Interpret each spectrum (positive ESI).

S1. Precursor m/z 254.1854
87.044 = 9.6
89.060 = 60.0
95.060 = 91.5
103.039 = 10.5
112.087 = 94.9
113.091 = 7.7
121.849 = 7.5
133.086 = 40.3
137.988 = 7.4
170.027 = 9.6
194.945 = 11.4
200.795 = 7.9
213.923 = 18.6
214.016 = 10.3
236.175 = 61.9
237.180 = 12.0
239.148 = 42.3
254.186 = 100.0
C13H24N3O2+; most likely C13H23N3O2 as [M+H]+. No structure assigned. Class: Fatty Acyls. This scan alone may not settle the call. RT 1.1 min.
Peak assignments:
87.044 C4H7O2+
95.060 C5H7N2+
112.087 C5H10N3+
236.175 C13H22N3O+ (H2O lost)
254.186 C13H24N3O2+ (precursor)

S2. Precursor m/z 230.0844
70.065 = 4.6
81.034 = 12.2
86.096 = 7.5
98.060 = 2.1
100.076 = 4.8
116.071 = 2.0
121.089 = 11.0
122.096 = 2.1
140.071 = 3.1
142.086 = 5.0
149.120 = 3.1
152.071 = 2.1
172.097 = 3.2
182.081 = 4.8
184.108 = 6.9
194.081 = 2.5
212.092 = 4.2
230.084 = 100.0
Ion formula probably C10H16NO3S+. RT 0.4 min.
Peak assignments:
70.065 C4H8N+
81.034 C5H5O+
86.096 C5H12N+
98.060 C5H8NO+
100.076 C5H10NO+
116.071 C5H10NO2+
121.089 C8H11N+•
122.096 C8H12N+
140.071 C7H10NO2+ (C3H6OS lost)
142.086 C7H12NO2+ (C3H4OS lost)
149.120 C10H15N+•
152.071 C8H10NO2+ (C2H6OS lost)
172.097 C8H14NO3+ (C2H2S lost)
182.081 C9H12NO3+ (CH4S lost)
194.081 C10H12NO3+ (H4S lost)
230.084 C10H16NO3S+ (precursor)

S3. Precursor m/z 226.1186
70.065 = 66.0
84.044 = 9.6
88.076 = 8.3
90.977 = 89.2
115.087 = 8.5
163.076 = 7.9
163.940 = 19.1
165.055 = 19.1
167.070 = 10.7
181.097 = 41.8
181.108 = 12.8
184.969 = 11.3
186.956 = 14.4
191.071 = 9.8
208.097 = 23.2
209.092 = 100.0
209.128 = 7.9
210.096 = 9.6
Ion formula probably C10H16N3O3+. Class: Carboxylic acids and derivatives. RT 0.5 min.
Peak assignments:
70.065 C4H8N+
84.044 C4H6NO+
88.076 C4H10NO+
115.087 C5H11N2O+
165.055 C9H9O3+ (CH7N3 lost)
167.070 C9H11O3+ (CH5N3 lost)
181.097 C9H13N2O2+ (CH3NO lost)
209.092 C10H13N2O3+ (NH3 lost)

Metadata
Species: Homo sapiens
Instrument: Q Exactive
Clinical group: schizophrenia
Material: stool
Method: positive mode, Q Exactive
Project: Schizophrenia and aging study
Keywords: Metabolomics, Stool, LC/MS
Repository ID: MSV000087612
